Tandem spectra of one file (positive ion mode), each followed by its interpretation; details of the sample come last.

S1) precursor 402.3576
strong (>30%): 283.2626 [C18H35O2+]
medium (5-30%): 80.9480 284.2656 402.3577 [precursor]
weak (<5%): 57.0704 [C4H9+] 82.9449
-> Tentative composition C23H48NO4+. Observed at 274 s.
Possible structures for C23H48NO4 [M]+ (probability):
2-hexadecanoyloxyethyl-bis(2-hydroxyethyl)-methylazanium, CCCCCCCCCCCCCCCC(=O)OCC[N+](C)(CCO)CCO: 30%
none of these: 70%

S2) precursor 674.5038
strong (>30%): 59.0495 [C3H7O+] 87.0440 [C4H7O2+] 89.0596 [C4H9O2+] 133.0856 [C6H13O3+]
medium (5-30%): 57.0703 [C4H9+] 71.0858 [C5H11+] 85.1013 [C6H13+] 117.0911 [C6H13O2+] 177.1116 [C8H17O4+] 485.4762
-> [M+NH4]+ of C33H68O12; a weak lead is CCCCCCCCCCCOCCOCCOCCOCCOCCOCCOCCOCCOCCOCCOCCO or something close to it. Observed at 275 s.
Possible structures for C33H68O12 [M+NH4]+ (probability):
CCCCCCCCCCCOCCOCCOCCOCCOCCOCCOCCOCCOCCOCCOCCO: 64%
none of these: 36%

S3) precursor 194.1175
strong (>30%): 135.0440 [C8H7O2+] 194.1175 [precursor]
medium (5-30%): 58.0656 [C3H8N+] 138.0661
weak (<5%): 89.0597 107.0489 [C7H7O+] 112.9668 116.9678 136.0475
-> [M]+ of C11H16NO2; best candidate, uncertain: (4-carboxyphenyl)methyl-trimethylazanium, C[N+](C)(C)Cc1ccc(C(=O)O)cc1. Observed at 276 s.
Possible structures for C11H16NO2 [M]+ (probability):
(4-carboxyphenyl)methyl-trimethylazanium, C[N+](C)(C)Cc1ccc(C(=O)O)cc1: 56%
(3-carboxyphenyl)methyl-trimethylazanium, C[N+](C)(C)Cc1cccc(C(=O)O)c1: 6%
none of these: 38%

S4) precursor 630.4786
strong (>30%): 89.0597 [C4H9O2+] 133.0858 [C6H13O3+]
medium (5-30%): 57.0703 [C4H9+] 71.0857 [C5H11+] 80.9480 85.1011 [C6H13+] 177.1123 [C8H17O4+] 243.2312 [C15H31O2+] 447.3486
weak (<5%): 82.9448
-> [M+NH4]+ of C31H64O11; a weak lead is CCCCCCCCCCCOCCOCCOCCOCCOCCOCCOCCOCCOCCOCCO or something close to it. Class: Organooxygen compounds. Observed at 276 s.
Possible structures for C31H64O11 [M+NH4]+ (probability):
CCCCCCCCCCCOCCOCCOCCOCCOCCOCCOCCOCCOCCOCCO: 59%
none of these: 41%

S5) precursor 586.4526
strong (>30%): 89.0597 [C4H9O2+] 133.0858 [C6H13O3+]
medium (5-30%): 57.0704 [C4H9+] 71.0858 [C5H11+] 80.9478 85.1014 [C6H13+] 177.1127 [C8H17O4+]
weak (<5%): 73.0650 [C4H9O+] 117.0908 [C6H13O2+] 447.3440
-> [M+NH4]+ of C29H60O10; a weak lead is CCCCCCCCCCCOCCOCCOCCOCCOCCOCCOCCOCCOCCO or something close to it. Class: Organooxygen compounds. Observed at 277 s.
Possible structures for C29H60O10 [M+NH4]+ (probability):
CCCCCCCCCCCOCCOCCOCCOCCOCCOCCOCCOCCOCCO: 53%
none of these: 47%

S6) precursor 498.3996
strong (>30%): 89.0598 [C4H9O2+] 133.0859 [C6H13O3+]
medium (5-30%): 57.0704 [C4H9+] 71.0858 [C5H11+] 80.9480 85.1013 [C6H13+] 87.0442 [C4H7O2+] 177.1123 [C8H17O4+] 327.2017 [C14H31O8+] 481.3730 [C25H53O8+]
-> [M+NH4]+ of C25H52O8; a weak lead is CCCCCCCCCCCOCCOCCOCCOCCOCCOCCOCCO or something close to it. Observed at 279 s.
Possible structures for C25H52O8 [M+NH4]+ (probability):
CCCCCCCCCCCOCCOCCOCCOCCOCCOCCOCCO: 70%
none of these: 30%

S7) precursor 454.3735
strong (>30%): 89.0597 [C4H9O2+] 133.0859 [C6H13O3+]
medium (5-30%): 57.0703 [C4H9+] 59.0496 [C3H7O+] 71.0858 [C5H11+] 80.9480 85.1012 [C6H13+] 117.0912 [C6H13O2+] 177.1122 [C8H17O4+] 283.1743 [C12H27O7+]
-> [M+NH4]+ of C23H48O7; a weak lead is CCCCCCCCCCCOCCOCCOCCOCCOCCOCCO or something close to it. Observed at 280 s.
Possible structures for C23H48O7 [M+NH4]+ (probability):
CCCCCCCCCCCOCCOCCOCCOCCOCCOCCO: 67%
none of these: 33%

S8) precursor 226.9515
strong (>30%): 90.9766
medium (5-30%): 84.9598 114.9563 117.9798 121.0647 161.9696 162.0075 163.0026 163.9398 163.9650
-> Reads as inorganic or metal-containing ion. Observed at 282 s.

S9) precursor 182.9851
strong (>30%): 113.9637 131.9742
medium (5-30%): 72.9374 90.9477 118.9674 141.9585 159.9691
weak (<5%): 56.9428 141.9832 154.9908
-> Reads as inorganic or metal-containing ion. Observed at 283 s.

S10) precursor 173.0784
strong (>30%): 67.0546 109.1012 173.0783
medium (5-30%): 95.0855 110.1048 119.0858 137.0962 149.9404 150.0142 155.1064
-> Tentative composition C6H14NaO4+. The call may need more than this one scan. Some main peaks are unassigned, so the spectrum may be mixed. Observed at 288 s.

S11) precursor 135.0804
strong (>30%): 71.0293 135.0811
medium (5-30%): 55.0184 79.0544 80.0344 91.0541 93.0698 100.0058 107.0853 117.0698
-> Composition C9H11O+; not identified further. Observed at 288 s.

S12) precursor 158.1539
strong (>30%): 102.0913 [C5H12NO+] 158.1540 [precursor]
medium (5-30%): 57.0703 [C4H9+] 90.9768
weak (<5%): 55.9349 73.0286 76.9283 117.9594 128.9510 153.9557
-> Tentative composition C9H20NO+. The call may need more than this one scan. Observed at 289 s.

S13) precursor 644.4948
strong (>30%): 89.0597 [C4H9O2+] 133.0861 [C6H13O3+]
medium (5-30%): 57.0704 [C4H9+] 71.0859 [C5H11+] 73.0649 [C4H9O+] 80.9482 85.1015 [C6H13+] 87.0445 [C4H7O2+] 177.1132 [C8H17O4+] 444.1592
-> [M+NH4]+ of C32H66O11; a weak lead is CCCCCCCCCCCCOCCOCCOCCOCCOCCOCCOCCOCCOCCOCCO or something close to it. Class: Organooxygen compounds. Observed at 291 s.
Possible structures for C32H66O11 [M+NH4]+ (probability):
CCCCCCCCCCCCOCCOCCOCCOCCOCCOCCOCCOCCOCCOCCO: 51%
none of these: 49%

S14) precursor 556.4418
strong (>30%): 89.0597 [C4H9O2+] 133.0858 [C6H13O3+]
medium (5-30%): 57.0703 [C4H9+] 71.0858 [C5H11+] 73.0652 [C4H9O+] 80.9481 85.1013 [C6H13+] 87.0442 [C4H7O2+] 177.1121 [C8H17O4+] 371.2286 [C16H35O9+]
-> [M+NH4]+ of C28H58O9; probably Octaethylene glycol monododecyl ether, CCCCCCCCCCCCOCCOCCOCCOCCOCCOCCOCCOCCO or a near isomer. Observed at 293 s.
Possible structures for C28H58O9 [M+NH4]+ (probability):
Octaethylene glycol monododecyl ether, CCCCCCCCCCCCOCCOCCOCCOCCOCCOCCOCCOCCO: 74%
none of these: 26%

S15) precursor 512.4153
strong (>30%): 89.0597 [C4H9O2+] 133.0858 [C6H13O3+]
medium (5-30%): 57.0703 [C4H9+] 71.0858 [C5H11+] 80.9480 85.1011 [C6H13+] 177.1121 [C8H17O4+] 327.2002 [C14H31O8+] 495.3936
weak (<5%): 87.0440
-> [M+NH4]+ of C26H54O8; a weak lead is Dodecylheptaglycol, CCCCCCCCCCCCOCCOCCOCCOCCOCCOCCOCCO or something close to it. Class: Organooxygen compounds. Observed at 295 s.
Possible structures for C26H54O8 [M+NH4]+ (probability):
Dodecylheptaglycol, CCCCCCCCCCCCOCCOCCOCCOCCOCCOCCOCCO: 53%
none of these: 47%

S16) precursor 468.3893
strong (>30%): 89.0597 133.0859
medium (5-30%): 57.0703 [C4H9+] 71.0858 [C5H11+] 80.9480 85.1010 [C6H13+] 177.1124 283.1745 [C12H27O7+] 451.3622 [C24H51O7+]
weak (<5%): 342.0399
-> [M+NH4]+ of C24H50O7; a weak lead is Hexaethylene glycol monododecyl ether, CCCCCCCCCCCCOCCOCCOCCOCCOCCOCCO or something close to it. Observed at 296 s.
Possible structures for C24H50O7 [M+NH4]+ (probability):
Hexaethylene glycol monododecyl ether, CCCCCCCCCCCCOCCOCCOCCOCCOCCOCCO: 55%
none of these: 45%

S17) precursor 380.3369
strong (>30%): 89.0597 133.0859 195.1223 [C8H19O5+]
medium (5-30%): 57.0703 [C4H9+] 71.0858 [C5H11+] 80.9480 85.1013 [C6H13+] 363.3102 [C20H43O5+]
weak (<5%): 107.0701 [C4H11O3+] 151.0963 [C6H15O4+]
-> [M+NH4]+ of C20H42O5; probably 3,6,9,12-Tetraoxatetracosan-1-ol, CCCCCCCCCCCCOCCOCCOCCOCCO or a near isomer. Class: Organooxygen compounds. Observed at 297 s.
Possible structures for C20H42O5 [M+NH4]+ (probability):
3,6,9,12-Tetraoxatetracosan-1-ol, CCCCCCCCCCCCOCCOCCOCCOCCO: 76%
2-[2-[2-[2-(9-methylundecoxy)ethoxy]ethoxy]ethoxy]ethanol, CCC(C)CCCCCCCCOCCOCCOCCOCCO: 3%
2-[2-[2-[2-(10-methylundecoxy)ethoxy]ethoxy]ethoxy]ethanol, CC(C)CCCCCCCCCOCCOCCOCCOCCO: 3%
none of these: 18%

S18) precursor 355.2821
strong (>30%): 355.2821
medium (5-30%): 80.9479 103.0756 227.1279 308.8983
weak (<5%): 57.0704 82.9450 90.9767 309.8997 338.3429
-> Composition C19H40NaO4+; not identified further. Another ion of the same compound would help confirm this. Observed at 297 s.

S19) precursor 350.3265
strong (>30%): 57.0703 [C4H9+] 71.0858 [C5H11+] 89.0597 151.0965 [C6H15O4+]
medium (5-30%): 80.9480 85.1013 [C6H13+] 133.0860
weak (<5%): 107.0703 107.9669 333.3004
-> [M+NH4]+ of C19H40O4; a weak lead is 2-[2-(2-tridecoxyethoxy)ethoxy]ethanol, CCCCCCCCCCCCCOCCOCCOCCO or something close to it. Class: Organooxygen compounds. Observed at 300 s.
Possible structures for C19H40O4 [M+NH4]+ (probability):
2-[2-(2-tridecoxyethoxy)ethoxy]ethanol, CCCCCCCCCCCCCOCCOCCOCCO: 58%
2-[2-[2-(11-methyldodecoxy)ethoxy]ethoxy]ethanol, CC(C)CCCCCCCCCCOCCOCCOCCO: 7%
none of these: 35%

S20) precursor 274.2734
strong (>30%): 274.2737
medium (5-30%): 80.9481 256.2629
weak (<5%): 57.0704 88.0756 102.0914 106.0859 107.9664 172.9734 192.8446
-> Composition C16H36NO2+; not identified further. Observed at 300 s.

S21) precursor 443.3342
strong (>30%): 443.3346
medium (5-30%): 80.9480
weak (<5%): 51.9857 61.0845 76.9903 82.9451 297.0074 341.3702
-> Composition C23H48NaO6+; not identified further. Another ion of the same compound would help confirm this. Observed at 300 s.

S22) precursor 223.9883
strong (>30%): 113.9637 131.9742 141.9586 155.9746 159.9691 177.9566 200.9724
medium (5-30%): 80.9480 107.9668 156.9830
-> Reads as inorganic or metal-containing ion. Observed at 302 s.

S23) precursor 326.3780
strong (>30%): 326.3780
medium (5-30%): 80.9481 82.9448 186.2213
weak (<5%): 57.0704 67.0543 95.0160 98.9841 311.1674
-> Tentative composition C22H48N+. Observed at 304 s.

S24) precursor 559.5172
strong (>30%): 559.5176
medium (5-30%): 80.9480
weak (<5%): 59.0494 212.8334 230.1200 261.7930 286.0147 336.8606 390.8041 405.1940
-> Composition C34H68N2NaO2+; not identified further. Another ion of the same compound would help confirm this. Observed at 305 s.

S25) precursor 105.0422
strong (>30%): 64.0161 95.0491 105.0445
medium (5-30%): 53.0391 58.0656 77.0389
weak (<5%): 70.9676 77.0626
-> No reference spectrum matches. Formula: undetermined. Observed at 305 s.

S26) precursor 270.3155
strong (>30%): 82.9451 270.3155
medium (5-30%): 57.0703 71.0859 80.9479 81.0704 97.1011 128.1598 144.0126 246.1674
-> Composition C18H40N+; not identified further. Observed at 305 s.

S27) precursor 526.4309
strong (>30%): 89.0597 133.0860
medium (5-30%): 57.0703 [C4H9+] 71.0858 [C5H11+] 80.9479 85.1013 [C6H13+] 177.1115 327.2006 [C14H31O8+] 509.3985
weak (<5%): 117.0908
-> [M+NH4]+ of C27H56O8; a weak lead is CCCCCCCCCCCCCOCCOCCOCCOCCOCCOCCOCCO or something close to it. Observed at 309 s.
Possible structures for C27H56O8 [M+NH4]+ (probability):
CCCCCCCCCCCCCOCCOCCOCCOCCOCCOCCOCCO: 70%
CC(C)CCCCCCCCCCOCCOCCOCCOCCOCCOCCOCCO: 4%
none of these: 26%

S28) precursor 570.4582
strong (>30%): 89.0597 [C4H9O2+] 133.0861 [C6H13O3+]
medium (5-30%): 57.0703 [C4H9+] 71.0861 [C5H11+] 73.0289 [C3H5O2+] 80.9479 85.1012 [C6H13+] 156.1266 177.1120 [C8H17O4+] 447.3430
-> [M+NH4]+ of C29H60O9; a weak lead is CCCCCCCCCCCCCOCCOCCOCCOCCOCCOCCOCCOCCO or something close to it. Observed at 309 s.
Possible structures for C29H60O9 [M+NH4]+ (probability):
CCCCCCCCCCCCCOCCOCCOCCOCCOCCOCCOCCOCCO: 54%
CC(C)CCCCCCCCCCOCCOCCOCCOCCOCCOCCOCCOCCO: 5%
CCCCCCCCCCCC(C)OCCOCCOCCOCCOCCOCCOCCOCCO: 4%
none of these: 37%

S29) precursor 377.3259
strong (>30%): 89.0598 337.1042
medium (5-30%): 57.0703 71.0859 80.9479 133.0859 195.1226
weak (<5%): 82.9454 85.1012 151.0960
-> Composition C21H45O5+; not identified further. Some main peaks are unassigned, so the spectrum may be mixed. Observed at 311 s.

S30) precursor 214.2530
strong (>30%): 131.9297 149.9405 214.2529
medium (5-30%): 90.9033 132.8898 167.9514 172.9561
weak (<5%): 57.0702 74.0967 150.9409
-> Tentative composition C14H32N+. Some main peaks are unassigned, so the spectrum may be mixed. Observed at 316 s.

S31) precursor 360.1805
strong (>30%): 105.0336 [C7H5O+] 163.0754 [C10H11O2+]
medium (5-30%): 80.9480 164.0786
weak (<5%): 82.9449 107.9669
-> [M+NH4]+ of C20H22O5; best candidate, uncertain: Di(propylene glycol) dibenzoate, CC(COCC(C)OC(=O)c1ccccc1)OC(=O)c1ccccc1. Class: Benzene and substituted derivatives. Observed at 317 s.
Possible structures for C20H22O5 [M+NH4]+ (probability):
Di(propylene glycol) dibenzoate, CC(COCC(C)OC(=O)c1ccccc1)OC(=O)c1ccccc1: 62%
2-(2-benzoyloxypropoxy)propyl benzoate, CC(COC(=O)c1ccccc1)OCC(C)OC(=O)c1ccccc1: 14%
2-(1-benzoyloxypropan-2-yloxy)propyl benzoate, CC(COC(=O)c1ccccc1)OC(C)COC(=O)c1ccccc1: 6%
3-(3-benzoyloxypropoxy)propyl benzoate, O=C(OCCCOCCCOC(=O)c1ccccc1)c1ccccc1: 4%
none of these: 14%

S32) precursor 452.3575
strong (>30%): 71.0858 [C5H11+] 73.0287 [C3H5O2+] 80.9481 89.0598 [C4H9O2+] 133.0861 [C6H13O3+] 239.1490 [C10H23O6+]
medium (5-30%): 57.0703 [C4H9+] 82.9452 85.1012 [C6H13+] 407.3354 [C22H47O6+]
-> C23H50NO7+; most likely C23H46O7 as [M+NH4]+. No structure assigned. Observed at 318 s.
Possible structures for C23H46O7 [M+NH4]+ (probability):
CCCCCCCCCCCCOCCOCCOCCOCCOCCOC=O (in silico): 9%
C=CCCCCCCCCCOCCOCCOCCOCCOCCOCCO: 7%
none of these: 84%

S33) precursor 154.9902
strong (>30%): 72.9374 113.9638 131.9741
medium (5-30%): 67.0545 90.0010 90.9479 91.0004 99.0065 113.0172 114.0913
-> Reads as inorganic or metal-containing ion. Observed at 321 s.

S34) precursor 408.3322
strong (>30%): 71.0858 [C5H11+] 73.0287 [C3H5O2+] 80.9480 89.0597 133.0860 195.1223 [C8H19O5+]
medium (5-30%): 57.0704 [C4H9+] 85.1013 [C6H13+] 244.8702 363.3092 [C20H43O5+]
-> [M+NH4]+ of C21H42O6; a weak lead is 2-[2-[2-(2-dodecoxyethoxy)ethoxy]ethoxy]ethyl formate, CCCCCCCCCCCCOCCOCCOCCOCCOC=O or something close to it. Observed at 321 s.
Possible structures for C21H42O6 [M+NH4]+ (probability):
2-[2-[2-(2-dodecoxyethoxy)ethoxy]ethoxy]ethyl formate, CCCCCCCCCCCCOCCOCCOCCOCCOC=O: 70%
none of these: 30%

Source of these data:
MS platform: Q Exactive
Method: C18 UHPLC, Q Exactive, positive mode
Run type: blank
Data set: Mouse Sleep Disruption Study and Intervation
Keywords: Sleep Disruption
Repository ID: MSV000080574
